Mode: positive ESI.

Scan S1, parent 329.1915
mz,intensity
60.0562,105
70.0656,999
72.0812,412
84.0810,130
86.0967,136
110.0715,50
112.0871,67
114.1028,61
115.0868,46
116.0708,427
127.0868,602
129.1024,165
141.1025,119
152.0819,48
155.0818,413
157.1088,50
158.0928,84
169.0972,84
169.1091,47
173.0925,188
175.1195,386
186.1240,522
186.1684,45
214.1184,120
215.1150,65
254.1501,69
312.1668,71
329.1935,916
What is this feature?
Likely formula C13H24N6O4 ([M+H]+, ion C13H25N6O4+). Elutes at 0.6 min.
Peaks:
  329.1935 precursor
  312.1668 C13H22N5O4+ (loss of NH3)
  254.1501 C12H20N3O3+ (loss of CH5N3O)
  215.1150 C8H15N4O3+
  214.1184 C9H16N3O3+
  186.1240 C8H16N3O2+
  175.1195 C6H15N4O2+
  173.0925 C7H13N2O3+
  169.1091 C7H13N4O+
  169.0972 C8H13N2O2+
  158.0928 C6H12N3O2+
  157.1088 C6H13N4O+
  155.0818 C7H11N2O2+
  152.0819 C7H10N3O+
  141.1025 C7H13N2O+
  129.1024 C6H13N2O+
  127.0868 C6H11N2O+
  116.0708 C5H10NO2+
  115.0868 C5H11N2O+
  114.1028 C5H12N3+
  112.0871 C5H10N3+
  110.0715 C5H8N3+
  86.0967 C5H12N+
  84.0810 C5H10N+
  72.0812 C4H10N+
  70.0656 C4H8N+

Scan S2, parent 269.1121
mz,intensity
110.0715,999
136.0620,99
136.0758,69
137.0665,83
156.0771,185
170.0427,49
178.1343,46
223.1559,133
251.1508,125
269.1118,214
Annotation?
Composition C10H18N2NaO5+; not identified further. Another ion of the same compound would help confirm this. Elutes at 0.7 min.

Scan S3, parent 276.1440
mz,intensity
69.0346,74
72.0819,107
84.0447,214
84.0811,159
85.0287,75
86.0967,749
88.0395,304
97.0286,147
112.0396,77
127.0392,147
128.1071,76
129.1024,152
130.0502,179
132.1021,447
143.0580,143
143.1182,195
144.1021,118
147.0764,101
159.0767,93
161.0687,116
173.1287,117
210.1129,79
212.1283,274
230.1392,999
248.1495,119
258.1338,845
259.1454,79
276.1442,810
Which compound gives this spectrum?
Best ion formula, uncertain: C11H19N5NaO2+. Likely class: Carboxylic acids and derivatives. Another ion of the same compound would help confirm this. Elutes at 0.7 min.
Peaks:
  276.1442 precursor
  258.1338 C11H17N5NaO+ (loss of H2O)
  248.1495 C10H19N5NaO+ (loss of CO)
  173.1287 C8H17N2O2+
  161.0687 C7H10N2NaO+
  144.1021 C7H14NO2+
  143.1182 C7H15N2O+
  143.0580 C7H8N2Na+
  132.1021 C6H14NO2+
  130.0502 C6H7N2Na+•
  129.1024 C6H13N2O+
  128.1071 C7H14NO+
  127.0392 C7H6NNa+•
  112.0396 C5H6NO2+
  97.0286 C5H5O2+
  88.0395 C3H6NO2+
  86.0967 C5H12N+
  85.0287 C4H5O2+
  84.0811 C5H10N+
  84.0447 C4H6NO+
  72.0819 C4H10N+

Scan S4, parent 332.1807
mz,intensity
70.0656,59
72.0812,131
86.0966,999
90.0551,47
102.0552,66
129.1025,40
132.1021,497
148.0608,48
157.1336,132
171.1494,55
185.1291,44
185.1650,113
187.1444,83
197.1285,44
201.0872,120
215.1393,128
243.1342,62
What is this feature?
Tentatively Ala-Glu-Ile, CCC(C)C(NC(=O)C(CCC(=O)O)NC(=O)C(C)N)C(=O)O or a related isomer (C14H25N3O6, [M+H]+). Elutes at 0.7 min.
Peaks:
  243.1342 C11H19N2O4+ (loss of C3H7NO2)
  215.1393 C10H19N2O3+
  201.0872 C8H13N2O4+
  197.1285 C10H17N2O2+
  187.1444 C9H19N2O2+
  185.1650 C10H21N2O+
  185.1291 C9H17N2O2+
  171.1494 C9H19N2O+
  157.1336 C8H17N2O+
  148.0608 C5H10NO4+
  132.1021 C6H14NO2+
  129.1025 C6H13N2O+
  102.0552 C4H8NO2+
  90.0551 C3H8NO2+
  86.0966 C5H12N+
  72.0812 C4H10N+
  70.0656 C4H8N+
Ranked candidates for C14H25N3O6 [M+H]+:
  6% Glu-Ala-Ile, CCC(C)C(NC(=O)C(C)NC(=O)C(N)CCC(=O)O)C(=O)O
  5% Ala-Glu-Ile, CCC(C)C(NC(=O)C(CCC(=O)O)NC(=O)C(C)N)C(=O)O
  89% other

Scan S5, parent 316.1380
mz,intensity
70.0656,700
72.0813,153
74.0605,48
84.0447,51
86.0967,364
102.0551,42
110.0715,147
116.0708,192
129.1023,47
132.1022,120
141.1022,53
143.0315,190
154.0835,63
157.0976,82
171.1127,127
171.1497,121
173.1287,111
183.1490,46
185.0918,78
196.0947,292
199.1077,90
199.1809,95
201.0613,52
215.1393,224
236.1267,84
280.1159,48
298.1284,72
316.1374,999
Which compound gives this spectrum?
Likely CC(C)CC(NC(C=O)C(O)C(O)C(O)CO)C(=O)O or a close isomer (C12H23NO7, [M+Na]+). This scan alone may not settle the call. Elutes at 0.8 min.
Peaks:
  316.1374 precursor
  236.1267 C11H19NNaO3+ (loss of CH4O4)
  196.0947 C8H15NNaO3+
  154.0835 C6H13NNaO2+
  143.0315 C4H8NaO4+
  132.1022 C6H14NO2+
  116.0708 C5H10NO2+
  102.0551 C4H8NO2+
  86.0967 C5H12N+
  84.0447 C4H6NO+
  74.0605 C3H8NO+
  72.0813 C4H10N+
  70.0656 C4H8N+
Ranked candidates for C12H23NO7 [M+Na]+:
  14% CC(C)CC(NC(C=O)C(O)C(O)C(O)CO)C(=O)O
  86% other

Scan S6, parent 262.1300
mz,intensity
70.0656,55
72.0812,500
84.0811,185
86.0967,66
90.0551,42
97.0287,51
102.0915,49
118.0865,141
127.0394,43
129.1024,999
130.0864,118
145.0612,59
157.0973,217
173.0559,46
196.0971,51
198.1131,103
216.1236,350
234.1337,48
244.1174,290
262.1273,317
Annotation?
Best ion formula, uncertain: C11H20NO6+. Another ion of the same compound would help confirm this. Elutes at 0.8 min.

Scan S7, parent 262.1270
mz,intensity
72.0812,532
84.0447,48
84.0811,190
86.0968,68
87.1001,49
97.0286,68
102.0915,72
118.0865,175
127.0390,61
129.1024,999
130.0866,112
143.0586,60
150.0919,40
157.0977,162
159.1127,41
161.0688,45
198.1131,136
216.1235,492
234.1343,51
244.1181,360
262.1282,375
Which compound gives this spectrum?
Low-mass fragments fit 157.0977 C7H13N2O2+, 130.0866 C6H12NO2+, 129.1024 C6H13N2O+, 127.0390 C6H7O3+, 118.0865 C5H12NO2+, 102.0915 C5H12NO+, 97.0286 C5H5O2+, 86.0968 C5H12N+, 84.0811 C5H10N+, 72.0812 C4H10N+. Elutes at 0.8 min.

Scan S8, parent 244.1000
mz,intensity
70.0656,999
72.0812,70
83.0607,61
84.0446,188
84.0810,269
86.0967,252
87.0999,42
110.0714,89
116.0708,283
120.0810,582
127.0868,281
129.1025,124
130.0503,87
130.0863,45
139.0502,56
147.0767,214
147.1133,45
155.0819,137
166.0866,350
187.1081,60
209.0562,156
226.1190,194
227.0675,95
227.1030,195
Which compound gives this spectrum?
Low-mass fragments fit 147.0767 C5H11N2O3+, 130.0503 C5H8NO3+, 120.0810 C8H10N+, 116.0708 C5H10NO2+, 86.0967 C5H12N+, 84.0810 C5H10N+, 84.0446 C4H6NO+, 72.0812 C4H10N+, 70.0656 C4H8N+. Ranked ion formulas (unconfirmed): C11H18NO3S+ 0.15. Elutes at 0.8 min.

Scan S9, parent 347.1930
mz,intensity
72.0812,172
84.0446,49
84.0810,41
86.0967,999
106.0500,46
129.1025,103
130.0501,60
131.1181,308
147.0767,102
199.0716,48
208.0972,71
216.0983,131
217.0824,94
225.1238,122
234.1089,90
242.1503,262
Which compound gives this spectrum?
Tentatively Ile-Gln-Ser, CCC(C)C(N)C(=O)NC(CCC(N)=O)C(=O)NC(CO)C(=O)O or a related isomer (C14H26N4O6, [M+H]+). Likely class: Polypeptides. Elutes at 0.8 min.
Peaks:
  242.1503 C11H20N3O3+
  234.1089 C8H16N3O5+
  225.1238 C11H17N2O3+
  217.0824 C8H13N2O5+
  216.0983 C8H14N3O4+
  208.0972 C11H14NO3+
  199.0716 C8H11N2O4+
  147.0767 C5H11N2O3+
  131.1181 C6H15N2O+
  130.0501 C5H8NO3+
  129.1025 C6H13N2O+
  106.0500 C3H8NO3+
  86.0967 C5H12N+
  84.0810 C5H10N+
  84.0446 C4H6NO+
  72.0812 C4H10N+
Ranked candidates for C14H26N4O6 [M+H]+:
  20% Ile-Gln-Ser, CCC(C)C(N)C(=O)NC(CCC(N)=O)C(=O)NC(CO)C(=O)O
  12% Leu-Gln-Ser, CC(C)CC(N)C(=O)NC(CCC(N)=O)C(=O)NC(CO)C(=O)O
  68% other

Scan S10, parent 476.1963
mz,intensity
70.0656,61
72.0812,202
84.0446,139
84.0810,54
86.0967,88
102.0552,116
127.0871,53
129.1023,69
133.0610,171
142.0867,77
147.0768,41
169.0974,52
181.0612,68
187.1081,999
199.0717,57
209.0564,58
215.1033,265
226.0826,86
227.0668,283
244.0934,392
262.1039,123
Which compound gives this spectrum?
Low-mass fragments fit 169.0974 C8H13N2O2+, 142.0867 C7H12NO2+, 129.1023 C6H13N2O+, 127.0871 C6H11N2O+, 102.0552 C4H8NO2+, 86.0967 C5H12N+, 84.0810 C5H10N+, 84.0446 C4H6NO+, 72.0812 C4H10N+, 70.0656 C4H8N+. Elutes at 0.9 min.

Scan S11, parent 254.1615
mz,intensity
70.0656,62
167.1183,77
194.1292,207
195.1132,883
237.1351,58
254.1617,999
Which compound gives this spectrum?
Tentatively Verpacamide A, NC(N)=NCCCC1NC(=O)C2CCCN2C1=O or a related isomer (C11H19N5O2, [M+H]+). Likely class: Carboxylic acids and derivatives. Elutes at 0.9 min.
Peaks:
  254.1617 precursor
  237.1351 C11H17N4O2+ (loss of NH3)
  195.1132 C10H15N2O2+ (loss of CH5N3)
  194.1292 C10H16N3O+ (loss of CH4N2O)
  167.1183 C9H15N2O+ (loss of C2H5N3O)
  70.0656 C4H8N+
Ranked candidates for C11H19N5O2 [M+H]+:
  60% Verpacamide A, NC(N)=NCCCC1NC(=O)C2CCCN2C1=O
  40% other

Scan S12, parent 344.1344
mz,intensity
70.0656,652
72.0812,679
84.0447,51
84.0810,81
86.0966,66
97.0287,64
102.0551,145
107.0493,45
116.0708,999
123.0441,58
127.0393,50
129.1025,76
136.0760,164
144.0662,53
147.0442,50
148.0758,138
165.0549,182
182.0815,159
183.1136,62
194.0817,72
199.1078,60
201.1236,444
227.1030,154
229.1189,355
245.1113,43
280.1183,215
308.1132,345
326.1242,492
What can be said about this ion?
Tentatively N-Fructosyl tyrosine, O=C(O)C(Cc1ccc(O)cc1)NCC1(O)OC(CO)C(O)C1O or a related isomer (C15H21NO8, [M+H]+). Likely class: Carboxylic acids and derivatives. Elutes at 0.9 min.
Peaks:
  326.1242 C15H20NO7+ (loss of H2O)
  308.1132 C15H18NO6+ (loss of 2 H2O)
  280.1183 C14H18NO5+ (loss of CH2O2 + H2O)
  194.0817 C10H12NO3+
  182.0815 C9H12NO3+
  165.0549 C9H9O3+
  148.0758 C9H10NO+
  147.0442 C9H7O2+
  144.0662 C6H10NO3+
  136.0760 C8H10NO+
  127.0393 C6H7O3+
  123.0441 C7H7O2+
  116.0708 C5H10NO2+
  107.0493 C7H7O+
  102.0551 C4H8NO2+
  97.0287 C5H5O2+
  86.0966 C5H12N+
  84.0810 C5H10N+
  84.0447 C4H6NO+
  72.0812 C4H10N+
  70.0656 C4H8N+
Ranked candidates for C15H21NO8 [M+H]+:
  13% N-Fructosyl tyrosine, O=C(O)C(Cc1ccc(O)cc1)NCC1(O)OC(CO)C(O)C1O
  6% N-(1-deoxy-fructopyranos-1-yl)-tyrosine betaine, O=C(O)C(Cc1ccc(O)cc1)NCC1(O)OCC(O)C(O)C1O
  5% O=C(O)C(Cc1ccc(O)cc1)NC1(CO)OC(CO)C(O)C1O
  3% O=C(O)C(Cc1ccc(O)cc1)NCC(=O)C(O)C(O)C(O)CO
  73% other

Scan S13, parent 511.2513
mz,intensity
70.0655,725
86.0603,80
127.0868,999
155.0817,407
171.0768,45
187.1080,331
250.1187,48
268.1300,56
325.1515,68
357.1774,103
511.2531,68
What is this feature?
Tentatively CC(NC(=O)C1CCCN1C(=O)CNC(=O)C1CC(O)CN1C(=O)C1CCCN1C(=O)CN)C(=O)O or a related isomer (C22H34N6O8, [M+H]+). Likely class: Polypeptides. Elutes at 0.9 min.
Peaks:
  511.2531 precursor
  357.1774 C15H25N4O6+
  325.1515 C14H21N4O5+
  268.1300 C12H18N3O4+
  250.1187 C12H16N3O3+
  187.1080 C8H15N2O3+
  171.0768 C7H11N2O3+
  155.0817 C7H11N2O2+
  127.0868 C6H11N2O+
  86.0603 C4H8NO+
  70.0655 C4H8N+
Ranked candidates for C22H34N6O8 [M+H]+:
  65% CC(NC(=O)C1CCCN1C(=O)CNC(=O)C1CC(O)CN1C(=O)C1CCCN1C(=O)CN)C(=O)O
  35% other

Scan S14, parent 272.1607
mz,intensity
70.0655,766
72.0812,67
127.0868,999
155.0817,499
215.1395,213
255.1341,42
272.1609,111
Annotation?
Tentatively Gly-Pro-Val, CC(C)C(NC(=O)C1CCCN1C(=O)CN)C(=O)O or a related isomer (C12H21N3O4, [M+H]+). Likely class: Polypeptides. Elutes at 0.9 min.
Peaks:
  272.1609 precursor
  255.1341 C12H19N2O4+ (loss of NH3)
  215.1395 C10H19N2O3+ (loss of C2H3NO)
  155.0817 C7H11N2O2+
  127.0868 C6H11N2O+
  72.0812 C4H10N+
  70.0655 C4H8N+
Ranked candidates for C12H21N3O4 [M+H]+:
  68% Gly-Pro-Val, CC(C)C(NC(=O)C1CCCN1C(=O)CN)C(=O)O
  32% other

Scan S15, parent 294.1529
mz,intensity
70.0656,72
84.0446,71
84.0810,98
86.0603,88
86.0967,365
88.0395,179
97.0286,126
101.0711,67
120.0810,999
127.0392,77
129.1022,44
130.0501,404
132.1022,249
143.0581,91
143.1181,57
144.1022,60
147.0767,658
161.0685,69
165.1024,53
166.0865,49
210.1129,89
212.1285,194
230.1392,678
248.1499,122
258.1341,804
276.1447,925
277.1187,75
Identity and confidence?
Low-mass fragments fit 165.1024 C9H13N2O+, 147.0767 C5H11N2O3+, 144.1022 C7H14NO2+, 143.1181 C7H15N2O+, 132.1022 C6H14NO2+, 120.0810 C8H10N+, 101.0711 C4H9N2O+, 97.0286 C5H5O2+, 88.0395 C3H6NO2+, 86.0967 C5H12N+, 86.0603 C4H8NO+, 84.0810 C5H10N+, 84.0446 C4H6NO+, 70.0656 C4H8N+. Elutes at 1.0 min.

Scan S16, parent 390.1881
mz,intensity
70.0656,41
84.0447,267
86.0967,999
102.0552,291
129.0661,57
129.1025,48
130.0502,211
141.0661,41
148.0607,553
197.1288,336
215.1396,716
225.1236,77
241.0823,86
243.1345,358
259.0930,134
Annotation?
Tentatively Glu-Leu-Glu, CC(C)CC(NC(=O)C(N)CCC(=O)O)C(=O)NC(CCC(=O)O)C(=O)O or a related isomer (C16H27N3O8, [M+H]+). Likely class: Polypeptides. Elutes at 1.0 min.
Peaks:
  259.0930 C10H15N2O6+
  243.1345 C11H19N2O4+
  241.0823 C10H13N2O5+
  225.1236 C11H17N2O3+
  215.1396 C10H19N2O3+
  197.1288 C10H17N2O2+
  148.0607 C5H10NO4+
  141.0661 C6H9N2O2+
  130.0502 C5H8NO3+
  129.1025 C6H13N2O+
  129.0661 C5H9N2O2+
  102.0552 C4H8NO2+
  86.0967 C5H12N+
  84.0447 C4H6NO+
  70.0656 C4H8N+
Ranked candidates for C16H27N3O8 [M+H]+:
  63% Glu-Leu-Glu, CC(C)CC(NC(=O)C(N)CCC(=O)O)C(=O)NC(CCC(=O)O)C(=O)O
  4% Glu-Ile-Glu, CCC(C)C(NC(=O)C(N)CCC(=O)O)C(=O)NC(CCC(=O)O)C(=O)O
  33% other

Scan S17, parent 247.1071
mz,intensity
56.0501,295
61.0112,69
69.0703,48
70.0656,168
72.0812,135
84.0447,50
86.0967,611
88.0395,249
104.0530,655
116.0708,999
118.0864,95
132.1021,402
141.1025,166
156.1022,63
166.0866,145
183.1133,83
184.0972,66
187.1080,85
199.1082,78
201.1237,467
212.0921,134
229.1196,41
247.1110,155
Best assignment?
Low-mass fragments fit 156.1022 C8H14NO2+, 141.1025 C7H13N2O+, 132.1021 C6H14NO2+, 118.0864 C5H12NO2+, 116.0708 C5H10NO2+, 88.0395 C3H6NO2+, 86.0967 C5H12N+, 72.0812 C4H10N+, 70.0656 C4H8N+, 56.0501 C3H6N+. Elutes at 1.0 min.

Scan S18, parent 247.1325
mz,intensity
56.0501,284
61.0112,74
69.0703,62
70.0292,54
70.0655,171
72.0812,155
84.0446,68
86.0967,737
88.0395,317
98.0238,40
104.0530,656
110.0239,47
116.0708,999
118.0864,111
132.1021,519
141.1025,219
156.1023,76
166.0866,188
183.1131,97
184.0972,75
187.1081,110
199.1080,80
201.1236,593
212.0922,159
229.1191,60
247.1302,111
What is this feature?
Low-mass fragments fit 141.1025 C7H13N2O+, 86.0967 C5H12N+, 84.0446 C4H6NO+, 72.0812 C4H10N+, 70.0655 C4H8N+, 70.0292 C3H4NO+, 69.0703 C5H9+, 56.0501 C3H6N+. Elutes at 1.1 min.

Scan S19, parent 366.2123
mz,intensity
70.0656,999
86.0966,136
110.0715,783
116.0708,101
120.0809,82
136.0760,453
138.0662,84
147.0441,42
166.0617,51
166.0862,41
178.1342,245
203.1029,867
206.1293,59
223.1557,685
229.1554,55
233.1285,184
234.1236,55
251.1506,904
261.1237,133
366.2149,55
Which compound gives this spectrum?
Likely formula C17H27N5O4 ([M+H]+, ion C17H28N5O4+). Likely class: Carboxylic acids and derivatives. Elutes at 1.1 min.
Peaks:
  366.2149 precursor
  261.1237 C14H17N2O3+
  251.1506 C12H19N4O2+
  234.1236 C12H16N3O2+
  233.1285 C13H17N2O2+
  229.1554 C11H21N2O3+
  223.1557 C11H19N4O+
  206.1293 C11H16N3O+
  203.1029 C8H15N2O4+
  178.1342 C10H16N3+
  166.0862 C9H12NO2+
  166.0617 C7H8N3O2+
  147.0441 C9H7O2+
  138.0662 C6H8N3O+
  136.0760 C8H10NO+
  120.0809 C8H10N+
  116.0708 C5H10NO2+
  110.0715 C5H8N3+
  86.0966 C5H12N+
  70.0656 C4H8N+
Ranked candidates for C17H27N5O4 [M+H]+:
  17% CCC(C)C(NC(=O)C(N)Cc1cnc[nH]1)C(=O)N1CCCC1C(=O)O
  16% CC(C)CC(NC(=O)C(N)Cc1cnc[nH]1)C(=O)N1CCCC1C(=O)O
  67% other

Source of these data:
Sample origin: Bacteroides thetaiotaomicron
Mass spectrometer: Q Exactive
Preparation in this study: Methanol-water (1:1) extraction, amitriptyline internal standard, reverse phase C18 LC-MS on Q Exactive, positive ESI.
Time: 24 h
Extract: methanol-water (1:1)
Treatment: IQ
Material: culture supernatant
Method: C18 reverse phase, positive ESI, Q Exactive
Strain: VPI-5482
Dose: 10 uL
Setting: anaerobic
Medium: diluted BHI
Dataset: Bacteroides thetaiotaomicron
Keywords: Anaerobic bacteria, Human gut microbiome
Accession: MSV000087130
